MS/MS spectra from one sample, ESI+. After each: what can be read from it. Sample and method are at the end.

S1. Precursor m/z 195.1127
195.1132 <1.00> (C10H15N2O2+ precursor) | 112.1107 <0.42> (C7H14N+ (C3HNO2 lost)) | 116.0696 <0.36> (C5H10NO2+ (C5H5N lost)) | 110.0708 <0.31> | 139.0854 <0.15> (C7H11N2O+ (C3H4O lost)) | 98.0588 <0.14> (C5H8NO+ (C5H7NO lost)) | 125.0888 <0.11> | 136.0882 <0.11> | 164.0846 <0.07> | 95.0581 <0.05> | 111.0892 <0.05> | 86.0980 <0.05> | 147.0942 <0.04> | 124.1129 <0.03> (C8H14N+ (C2HNO2 lost))
What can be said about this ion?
Tentative composition C10H15N2O2+. (p = 0.70). RT 54 s.
Chance of each structure: O=C1C2CCCN2C(=O)C2CCCN12 as [M+H]+: 0.34 | C=CCC1NC(=O)C2CCCN2C1=O as [M+H]+: 0.04 | 3,6-bis(prop-2-enyl)piperazine-2,5-dione, C=CCC1NC(=O)C(CC=C)NC1=O as [M+H]+: 0.03 | Pro-Pro, O=C(O)C1CCCN1C(=O)C1CCCN1 as [M+H-H2O]+: 0.03 | not listed: 0.56

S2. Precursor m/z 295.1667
136.0624 <1.00> | 86.0956 <0.54> (C5H12N+) | 182.0816 <0.16> (C9H12NO3+) | 295.1666 <0.11> | 120.0826 <0.05> | 119.0486 <0.05> (C8H7O+) | 178.0879 <0.04> | 84.0793 <0.04> (C5H10N+) | 119.0352 <0.04> | 293.1622 <0.04> | 129.1014 <0.04> | 87.0990 <0.03> | 187.1080 <0.03> | 110.0676 <0.03>
Which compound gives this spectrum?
Likely H-Leu-Tyr-OH, CC(C)CC(N)C(=O)NC(Cc1ccc(O)cc1)C(=O)O or a close isomer (C15H22N2O4, [M+H]+). Class: Carboxylic acids and derivatives. (p = 0.78). RT 55 s.
Chance of each structure for C15H22N2O4 [M+H]+: H-Leu-Tyr-OH, CC(C)CC(N)C(=O)NC(Cc1ccc(O)cc1)C(=O)O: 0.25 | Ile-Tyr, CCC(C)C(N)C(=O)NC(Cc1ccc(O)cc1)C(=O)O: 0.13 | not listed: 0.62

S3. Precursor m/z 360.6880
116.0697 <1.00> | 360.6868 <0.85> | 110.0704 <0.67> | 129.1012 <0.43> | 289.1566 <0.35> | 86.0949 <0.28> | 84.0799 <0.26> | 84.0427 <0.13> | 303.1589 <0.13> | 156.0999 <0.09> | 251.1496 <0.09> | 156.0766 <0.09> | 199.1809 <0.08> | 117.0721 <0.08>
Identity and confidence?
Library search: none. No confident formula. By mass alone: 116.0697 C5H10NO2+, 86.0949 C5H12N+, 84.0799 C5H10N+. Possible markers: 86.0949 (leucine or isoleucine immonium), 84.0799 (lysine or pipecolate immonium). RT 54 s.

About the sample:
Sample origin: Escherichia coli
MS platform: maXis 4G
Preparation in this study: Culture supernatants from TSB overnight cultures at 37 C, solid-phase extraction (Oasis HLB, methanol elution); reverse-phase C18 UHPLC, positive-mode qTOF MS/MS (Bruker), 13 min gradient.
Material: culture supernatant
Medium: tryptic soy broth
Extract: solid-phase extraction, methanol eluate
Study: AMG Bloom Attack
MassIVE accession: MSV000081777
